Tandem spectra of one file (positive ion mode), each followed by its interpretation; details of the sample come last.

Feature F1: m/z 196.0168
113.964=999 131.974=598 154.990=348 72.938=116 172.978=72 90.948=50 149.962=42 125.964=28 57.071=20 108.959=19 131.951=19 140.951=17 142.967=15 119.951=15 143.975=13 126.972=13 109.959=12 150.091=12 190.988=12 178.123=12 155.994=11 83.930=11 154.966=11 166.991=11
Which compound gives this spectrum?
Likely inorganic or metal-containing ion. Estimated probability 0.80. RT 5.4 min.

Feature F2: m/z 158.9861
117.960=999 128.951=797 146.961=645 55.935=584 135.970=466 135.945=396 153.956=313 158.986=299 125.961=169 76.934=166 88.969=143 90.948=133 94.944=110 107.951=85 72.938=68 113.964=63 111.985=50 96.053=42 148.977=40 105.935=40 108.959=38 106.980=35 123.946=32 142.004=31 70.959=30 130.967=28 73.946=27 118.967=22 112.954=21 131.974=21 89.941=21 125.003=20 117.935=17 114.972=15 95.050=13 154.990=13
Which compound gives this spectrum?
Likely inorganic or metal-containing ion. Estimated probability 0.80. RT 5.4 min.

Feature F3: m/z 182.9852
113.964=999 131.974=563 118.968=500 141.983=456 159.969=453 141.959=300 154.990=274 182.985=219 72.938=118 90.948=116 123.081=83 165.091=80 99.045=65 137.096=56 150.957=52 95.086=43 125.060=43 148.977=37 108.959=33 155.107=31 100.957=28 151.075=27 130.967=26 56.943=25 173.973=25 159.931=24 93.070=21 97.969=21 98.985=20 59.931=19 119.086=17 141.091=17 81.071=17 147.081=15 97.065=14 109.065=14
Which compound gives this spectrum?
Likely inorganic or metal-containing ion. Estimated probability 0.80. RT 5.4 min.

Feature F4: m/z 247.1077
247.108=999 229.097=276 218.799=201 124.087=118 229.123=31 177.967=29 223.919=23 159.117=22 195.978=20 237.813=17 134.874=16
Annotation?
Tentative composition C13H15N2O3+. RT 5.4 min.

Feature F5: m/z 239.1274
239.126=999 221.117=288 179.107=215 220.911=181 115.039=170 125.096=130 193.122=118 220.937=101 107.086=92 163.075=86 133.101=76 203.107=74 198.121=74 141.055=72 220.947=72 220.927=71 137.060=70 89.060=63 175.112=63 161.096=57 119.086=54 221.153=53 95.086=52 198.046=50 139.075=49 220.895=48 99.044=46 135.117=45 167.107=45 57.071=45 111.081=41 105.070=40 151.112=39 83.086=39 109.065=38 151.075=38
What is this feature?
Neutral losses: H2O to 221.117, CH2O2 to 193.122, C2H4O2 to 179.107, C5H8O4 to 107.086. Formula: undetermined. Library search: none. RT 5.5 min.

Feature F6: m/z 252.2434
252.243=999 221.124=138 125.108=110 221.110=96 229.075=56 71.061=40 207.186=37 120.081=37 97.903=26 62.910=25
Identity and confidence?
Neutral losses: C2H7N to 207.186. Formula: undetermined. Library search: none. RT 5.5 min.

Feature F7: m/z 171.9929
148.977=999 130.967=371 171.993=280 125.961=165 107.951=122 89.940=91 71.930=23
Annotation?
Likely inorganic or metal-containing ion. Estimated probability 0.80. RT 5.5 min.

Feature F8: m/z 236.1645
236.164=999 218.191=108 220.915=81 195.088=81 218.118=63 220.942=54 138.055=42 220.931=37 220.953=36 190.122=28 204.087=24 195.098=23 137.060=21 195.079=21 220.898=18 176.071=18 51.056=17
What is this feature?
Neutral losses: C2H6O to 190.122. Formula: undetermined. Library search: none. RT 5.6 min.

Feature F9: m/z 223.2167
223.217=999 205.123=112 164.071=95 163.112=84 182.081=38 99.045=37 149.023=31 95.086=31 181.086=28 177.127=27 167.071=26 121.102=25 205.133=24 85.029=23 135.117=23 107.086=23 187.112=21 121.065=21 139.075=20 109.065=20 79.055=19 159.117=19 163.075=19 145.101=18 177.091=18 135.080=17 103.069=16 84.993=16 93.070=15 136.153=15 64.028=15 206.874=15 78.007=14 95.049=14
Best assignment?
Formula: undetermined. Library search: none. RT 5.6 min.

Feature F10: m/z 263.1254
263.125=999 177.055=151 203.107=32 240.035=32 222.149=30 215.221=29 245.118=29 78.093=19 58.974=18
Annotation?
Tentative composition C13H20NaO4+. RT 5.7 min.

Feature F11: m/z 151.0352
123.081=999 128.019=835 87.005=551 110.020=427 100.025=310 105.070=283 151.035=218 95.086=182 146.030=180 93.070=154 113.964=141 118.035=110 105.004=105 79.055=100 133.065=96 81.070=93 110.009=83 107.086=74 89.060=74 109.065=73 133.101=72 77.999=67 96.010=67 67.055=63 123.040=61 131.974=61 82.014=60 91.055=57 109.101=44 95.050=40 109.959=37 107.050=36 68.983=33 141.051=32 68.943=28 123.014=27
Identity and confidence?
Formula: undetermined. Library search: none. RT 5.8 min.

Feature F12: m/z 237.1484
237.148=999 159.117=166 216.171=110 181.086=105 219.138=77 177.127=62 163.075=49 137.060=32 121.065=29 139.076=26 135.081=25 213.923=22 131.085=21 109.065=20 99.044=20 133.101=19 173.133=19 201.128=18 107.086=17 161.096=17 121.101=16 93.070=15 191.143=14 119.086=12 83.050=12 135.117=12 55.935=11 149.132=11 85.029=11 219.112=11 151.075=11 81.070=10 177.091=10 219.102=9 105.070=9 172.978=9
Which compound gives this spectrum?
Ion C14H21O3+, likely [M+H]+ of C14H20O3; structure open. Estimated probability 0.88. RT 5.8 min.
Fragment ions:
  81.070 C6H9+ (loss of C8H12O3)
  83.050 C5H7O+ (loss of C9H14O2)
  85.029 C4H5O2+ (loss of C10H16O)
  93.070 C7H9+ (loss of C7H12O3)
  99.044 C5H7O2+ (loss of C9H14O)
  105.070 C8H9+ (loss of C6H12O3)
  107.086 C8H11+ (loss of C6H10O3)
  109.065 C7H9O+ (loss of C7H12O2)
  119.086 C9H11+ (loss of C5H10O3)
  121.065 C8H9O+ (loss of C6H12O2)
  121.101 C9H13+ (loss of C5H8O3)
  131.085 C10H11+ (loss of C4H10O3)
  133.101 C10H13+ (loss of C4H8O3)
  135.081 C9H11O+ (loss of C5H10O2)
  135.117 C10H15+ (loss of C4H6O3)
  137.060 C8H9O2+ (loss of C6H12O)
  139.076 C8H11O2+ (loss of C6H10O)
  149.132 C11H17+ (loss of C3H4O3)
  151.075 C9H11O2+ (loss of C5H10O)
  159.117 C12H15+ (loss of C2H6O3)
  161.096 C11H13O+ (loss of C3H8O2)
  163.075 C10H11O2+ (loss of C4H10O)
  173.133 C13H17+ (loss of CH2O2 + H2O)
  177.091 C11H13O2+ (loss of C3H8O)
  177.127 C12H17O+ (loss of C2H4O2)
  181.086 C10H13O3+ (loss of C4H8)
  191.143 C13H19O+ (loss of CH2O2)
  201.128 C14H17O+ (loss of 2 H2O)
  219.138 C14H19O2+ (loss of H2O)
  237.148 precursor

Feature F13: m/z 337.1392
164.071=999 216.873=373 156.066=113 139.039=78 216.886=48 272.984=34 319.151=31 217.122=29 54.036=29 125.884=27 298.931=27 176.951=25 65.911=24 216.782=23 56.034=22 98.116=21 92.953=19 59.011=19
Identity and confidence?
Tentative composition C16H21N2O6+. The call may need more than this one scan. Estimated probability 0.66. RT 5.8 min.
Fragment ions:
  139.039 C7H7O3+ (loss of C9H14N2O3)
  156.066 C7H10NO3+ (loss of C9H11NO3)
  164.071 C9H10NO2+ (loss of C7H11NO4)

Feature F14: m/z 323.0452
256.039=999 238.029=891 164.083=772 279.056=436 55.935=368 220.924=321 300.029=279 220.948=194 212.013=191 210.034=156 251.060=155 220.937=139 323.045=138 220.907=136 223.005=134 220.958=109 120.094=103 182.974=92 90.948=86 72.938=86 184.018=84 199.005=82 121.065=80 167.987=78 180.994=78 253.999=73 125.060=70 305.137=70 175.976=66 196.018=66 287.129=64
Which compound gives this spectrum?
Neutral losses: CO2 to 279.056. Formula: undetermined. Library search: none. RT 5.9 min.

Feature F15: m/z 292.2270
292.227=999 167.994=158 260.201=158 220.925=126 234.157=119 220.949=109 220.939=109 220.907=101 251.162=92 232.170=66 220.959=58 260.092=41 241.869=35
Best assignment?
The ion is C18H30NO2+. This scan alone may not settle the call. RT 6.0 min.

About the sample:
Source given for the study: Synechococcus and Environmental
Mass spectrometer: Q-Exactive HF
Study design: An interlaboratory comparison of dissolved organic matter (DOM) samples analysed by LC-MS/MS in one lab. Samples include environmental and Synechococcus-derived DOM extracts, with dilution or mixing series, plus blanks and a QC mix.
Preparation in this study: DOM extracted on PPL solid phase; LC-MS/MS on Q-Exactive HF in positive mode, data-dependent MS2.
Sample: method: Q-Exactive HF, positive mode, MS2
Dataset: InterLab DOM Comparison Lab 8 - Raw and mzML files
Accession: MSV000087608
